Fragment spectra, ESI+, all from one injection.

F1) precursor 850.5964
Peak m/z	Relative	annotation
83.0476	114
86.0965	68	C5H12N+
89.0589	163
184.0724	1000	C5H15NO4P+
185.0748	57
191.1076	132	C12H15O2+
301.2148	135	C20H29O2+
359.1569	168
416.2385	113
485.3241	125
806.5864	69
850.5980	335	C48H85NO9P+ (precursor)
C48H85NO9P+; most likely C48H84NO9P as [M+H]+. No structure assigned. A better scan would help confirm this. Retention time: 4.7 min.

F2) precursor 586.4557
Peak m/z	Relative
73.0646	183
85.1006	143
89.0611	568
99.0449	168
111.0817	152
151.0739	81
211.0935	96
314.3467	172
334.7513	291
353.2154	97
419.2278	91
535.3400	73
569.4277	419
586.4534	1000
Tentative composition C29H64NO10+. Retention time: 3.3 min.

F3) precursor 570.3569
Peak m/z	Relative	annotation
86.0966	146	C5H12N+
89.0596	146
104.1067	1000	C5H14NO+
105.1098	107
133.0858	86
139.1092	65	C7H16NaO+
146.9818	90	C2H5NaO4P+
171.1376	87	C10H19O2+
423.3043	47	C25H44O3P+ loss of C3H10NNaO4
510.2631	43
511.2809	425	C25H45NaO7P+ loss of C3H9N
512.2739	120	C24H44NNaO7P+ loss of C4H10
538.2695	74
570.3525	201	C28H54NNaO7P+ (precursor)
A weak lead: LPC 20:2, C28H54NO7P, [M+Na]+. Retention time: 3.9 min.

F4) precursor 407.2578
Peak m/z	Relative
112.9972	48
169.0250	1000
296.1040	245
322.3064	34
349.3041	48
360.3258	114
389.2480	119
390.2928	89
Ranked ion formulas (unconfirmed): C22H35N2O5+ (39% of fragment height); C20H40O6P+ (32% of fragment height). Top candidate: [M+H]+ of C22H34N2O5. If C22H35N2O5+: fragment formulas: 169.0250 C6H5N2O4+, 112.9972 C3HN2O3+. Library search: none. Retention time: 3.4 min.

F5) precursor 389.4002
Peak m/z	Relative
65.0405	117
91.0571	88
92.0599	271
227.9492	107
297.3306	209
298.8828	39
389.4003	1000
Ion formula C27H50N+; adduct and structure open. What was isolated is the M+1 isotope of that ion. Retention time: 3.1 min.

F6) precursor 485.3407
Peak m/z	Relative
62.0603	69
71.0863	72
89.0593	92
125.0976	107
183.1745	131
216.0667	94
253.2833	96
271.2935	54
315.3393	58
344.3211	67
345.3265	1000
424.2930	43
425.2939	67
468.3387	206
Small ions: 89.0593 C4H9O2+, 71.0863 C5H11+, 62.0603 C2H8NO+. No formula scored well. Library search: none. Retention time: 3.8 min.

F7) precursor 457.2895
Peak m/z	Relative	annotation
81.0694	91	C6H9+
183.0620	207
193.0784	54
224.1010	34
289.1001	87	C16H18O3P+ loss of C12H24
345.1618	342	C20H26O3P+ loss of C8H16
401.2242	1000	C24H34O3P+ loss of C4H8
402.2248	187
Tentative composition C28H42O3P+. Retention time: 4.6 min.
Possible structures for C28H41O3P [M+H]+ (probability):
- CC(C)(C)c1cc(C(C)(C)C)c2op(O)oc3c(C(C)(C)C)cc(C(C)(C)C)cc3c2c1, p=27%
- something else, p=73%

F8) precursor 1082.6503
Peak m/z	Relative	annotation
417.3309	220
435.3489	48
458.9092	42
470.3857	64
497.2936	101
550.3428	175
905.6806	66
967.6482	64
985.6602	1000	C54H97O13S+ loss of H3NO3S
986.6655	204
1002.6887	150	C54H100NO13S+ loss of SO3
1003.7015	79
1065.6207	343	C54H97O16S2+ loss of NH3
1082.6451	360	C54H100NO16S2+ (precursor)
Likely 5b-Cyprinol sulfate, CC(CCCC(CO)COS(=O)(=O)O)C1CCC2C3C(O)CC4CC(O)CCC4(C)C3CC(O)C12C or a close isomer (C27H48O8S, [2M+NH4]+). Another ion of the same compound would help confirm this. Retention time: 2.1 min.

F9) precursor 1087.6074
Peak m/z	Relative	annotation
78.9789	116	C2NaO2+
417.3315	159	C25H46NaO3+
457.3237	46
457.7482	45
475.3378	784
476.3442	44
555.2987	257
927.6755	172
929.6858	77
971.6208	60
988.6647	46
989.6355	65	C54H94NaO12S+ loss of H2O4S
1007.6429	1000	C54H96NaO13S+ loss of SO3
1008.6440	249
Likely 5b-Cyprinol sulfate, CC(CCCC(CO)COS(=O)(=O)O)C1CCC2C3C(O)CC4CC(O)CCC4(C)C3CC(O)C12C or a close isomer (C27H48O8S, [2M+Na]+). Another ion of the same compound would help confirm this. Retention time: 2.2 min.

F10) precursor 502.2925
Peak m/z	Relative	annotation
81.0685	325
98.0345	114
133.1033	54
339.2898	131	C21H39O3+ loss of C2H7NNaO4P
361.2679	48
361.3515	86
441.2270	192
443.2577	185	C23H40O6P+ loss of H6NNaO
459.2471	1000	C21H41NaO7P+ loss of C2H5N
460.2374	251
460.2586	148
496.3024	105
Likely the lipid LPE 18:1 (C23H46NO7P, [M+Na]+). Retention time: 3.8 min.

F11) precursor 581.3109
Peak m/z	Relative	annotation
73.0309	84
95.0883	122
98.9842	378	H4O4P+
109.0321	150
111.0812	161	C7H11O+
133.0848	104	C6H13O3+
135.1149	125
155.0101	1000	C3H8O5P+
247.2423	73	C18H31+
261.1071	44
339.2927	514
340.2887	172
341.1348	44	C13H26O8P+
350.2277	55
A weak lead: LPI 18:1, C27H51O12P, [M+H-H2O]+. Retention time: 3.3 min.

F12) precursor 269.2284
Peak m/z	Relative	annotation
67.0537	281	C5H7+
81.0710	331
91.0549	237	C7H7+ loss of C13H22
104.9935	579
107.0845	448	C8H11+ loss of C12H18
131.0864	336	C10H11+ loss of C10H18
149.1300	200
157.1016	206	C12H13+ loss of C8H16
181.0824	174
185.1310	211	C14H17+ loss of C6H12
200.1527	300
213.1641	230	C16H21+ loss of C4H8
214.1719	297	C16H22+•
269.2247	1000	C20H29+ (precursor)
Tentative composition C20H29+. Retention time: 4.0 min.

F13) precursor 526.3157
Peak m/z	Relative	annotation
88.0398	654	C3H6NO2+
89.0584	616
106.0506	365	C3H8NO3+
107.0530	192
131.0666	107
133.0854	1000	C6H13O3+
137.0014	229
327.2020	822
328.2064	105
341.3060	887	C21H41O3+ loss of C3H8NO6P
421.2669	171
508.3037	128	C24H47NO8P+ loss of H2O
509.4035	276
526.3122	130	C24H49NO9P+ (precursor)
Likely the lipid LPS 18:0 (C24H48NO9P, [M+H]+). Retention time: 3.7 min.

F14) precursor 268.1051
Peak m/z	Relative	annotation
104.9923	1000
115.0363	155
136.0613	938	C5H6N5+ loss of C5H8O4
164.0368	125
Tentative composition C10H14N5O4+. Retention time: 0.7 min.

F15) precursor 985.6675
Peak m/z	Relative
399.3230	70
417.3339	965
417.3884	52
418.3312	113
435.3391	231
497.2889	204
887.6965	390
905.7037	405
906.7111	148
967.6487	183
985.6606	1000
Losses from the precursor: H2O to 967.6487, SO3 to 905.7037. No formula scored well. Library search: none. Retention time: 2.1 min.

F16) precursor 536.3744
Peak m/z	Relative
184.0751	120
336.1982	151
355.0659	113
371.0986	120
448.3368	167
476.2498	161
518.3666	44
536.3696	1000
Tentative composition C27H55NO7P+. Retention time: 4.0 min.

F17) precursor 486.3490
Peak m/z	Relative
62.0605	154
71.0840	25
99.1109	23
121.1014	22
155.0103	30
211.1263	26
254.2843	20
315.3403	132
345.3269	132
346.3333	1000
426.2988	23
Losses from the precursor: C2H8NO4P to 345.3269. Small ions: 62.0605 C2H8NO+. No formula scored well. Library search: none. Retention time: 3.8 min.

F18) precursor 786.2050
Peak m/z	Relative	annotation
74.0673	36
105.0700	49	C8H9+
149.0222	65	C8H5O3+
193.0489	423	C10H9O4+
194.0549	58
689.4460	20
769.1754	1000	C40H33O16+ loss of NH3
770.1797	133
[M+NH4]+ of C40H32O16; best candidate, uncertain: O=C1OCCOC(=O)c2ccc(cc2)C(=O)OCCOC(=O)c2ccc(cc2)C(=O)OCCOC(=O)c2ccc(cc2)C(=O)OCCOC(=O)c2ccc1cc2. Retention time: 2.9 min.
Possible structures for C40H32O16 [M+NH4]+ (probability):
- O=C1OCCOC(=O)c2ccc(cc2)C(=O)OCCOC(=O)c2ccc(cc2)C(=O)OCCOC(=O)c2ccc(cc2)C(=O)OCCOC(=O)c2ccc1cc2, p=50%
- something else, p=50%

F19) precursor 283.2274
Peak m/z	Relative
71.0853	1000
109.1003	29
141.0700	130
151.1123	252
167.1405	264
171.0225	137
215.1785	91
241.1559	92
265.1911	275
Small ions: 151.1123 C10H15O+, 71.0853 C5H11+. Ranked ion formulas (unconfirmed): C17H31O3+ (58% of fragment height). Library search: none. Retention time: 3.3 min.

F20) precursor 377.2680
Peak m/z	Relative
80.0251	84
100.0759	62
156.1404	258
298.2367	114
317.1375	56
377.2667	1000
Tentative composition C21H38NaO4+. Another ion of the same compound would help confirm this. Retention time: 3.9 min.

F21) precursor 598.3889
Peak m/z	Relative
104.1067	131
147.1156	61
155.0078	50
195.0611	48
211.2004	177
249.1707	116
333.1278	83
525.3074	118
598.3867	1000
Ion formula C32H57NO7P+; adduct and structure open. A better scan would help confirm this. Retention time: 3.8 min.

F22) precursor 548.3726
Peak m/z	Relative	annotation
86.0959	44	C5H12N+
104.1047	229
128.0657	39
184.0717	273	C9H12O4+•
343.1691	61
397.2897	37
407.3169	86	C25H43O4+ loss of C3H12NO3P
408.3164	31
483.3593	28
489.2296	25
530.3646	55
548.3710	1000	C28H55NO7P+ (precursor)
A weak lead: LPC 20:2, C28H54NO7P, [M+H]+. Retention time: 3.8 min.

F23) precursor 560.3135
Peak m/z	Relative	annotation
85.0642	50	C5H9O+
104.1061	1000	C5H14NO+
239.1433	96	C17H19O+
355.1024	41
454.2935	74
501.2373	394	C23H43KO7P+ loss of C3H9N
502.2408	84
560.3102	604	C26H52KNO7P+ (precursor)
Likely the lipid LPC 18:1 (C26H52NO7P, [M+K]+). Retention time: 3.7 min.

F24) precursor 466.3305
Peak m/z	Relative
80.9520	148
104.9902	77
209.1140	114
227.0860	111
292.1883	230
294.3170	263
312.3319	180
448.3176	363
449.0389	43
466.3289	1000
Tentative composition C23H49NO6P+. A better scan would help confirm this. Retention time: 4.5 min.

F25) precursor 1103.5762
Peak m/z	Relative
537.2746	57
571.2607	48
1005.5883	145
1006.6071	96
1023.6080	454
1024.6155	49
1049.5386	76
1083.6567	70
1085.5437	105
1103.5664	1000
Losses from the precursor: 3 H2O to 1049.5386, H3PO4 to 1005.5883. No formula scored well. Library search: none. Retention time: 2.2 min.

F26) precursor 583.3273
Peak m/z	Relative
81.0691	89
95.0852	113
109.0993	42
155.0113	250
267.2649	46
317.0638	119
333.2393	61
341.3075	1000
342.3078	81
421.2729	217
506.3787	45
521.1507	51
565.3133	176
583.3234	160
Tentative composition C27H52O11P+. A better scan would help confirm this. Retention time: 3.6 min.

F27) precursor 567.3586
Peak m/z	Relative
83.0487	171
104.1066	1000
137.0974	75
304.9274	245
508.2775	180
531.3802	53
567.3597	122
Losses from the precursor: C3H9N to 508.2775. Small ions: 104.1066 C5H14NO+. Commonly read as 104.1066 (choline), though other structures fit. No formula scored well. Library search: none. Retention time: 3.7 min.

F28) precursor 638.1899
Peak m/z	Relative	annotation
193.0469	20
225.0699	36
237.0788	52
533.1025	31
577.1348	142	C30H25O12+ loss of C2H7NO
621.1617	1000	C32H29O13+ loss of NH3
622.1609	150
Tentative composition C32H32NO13+. Retention time: 2.7 min.

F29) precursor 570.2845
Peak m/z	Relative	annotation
133.0996	22
155.0856	51	C12H11+
183.1006	40	C10H15O3+
293.2226	116	C15H34O3P+
371.2253	52
385.2742	1000	C25H37O3+ loss of C3H8NO6P
386.2769	80
440.2300	43
553.4329	42
Tentative composition C28H45NO9P+. A better scan would help confirm this. Retention time: 3.0 min.

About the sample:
Acquired on: 6560 Q-TOF LC/MS
Study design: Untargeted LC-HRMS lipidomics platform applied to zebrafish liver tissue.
Run details: run type: pooled QC
Study: Lipidomics of zebrafish liver tissues
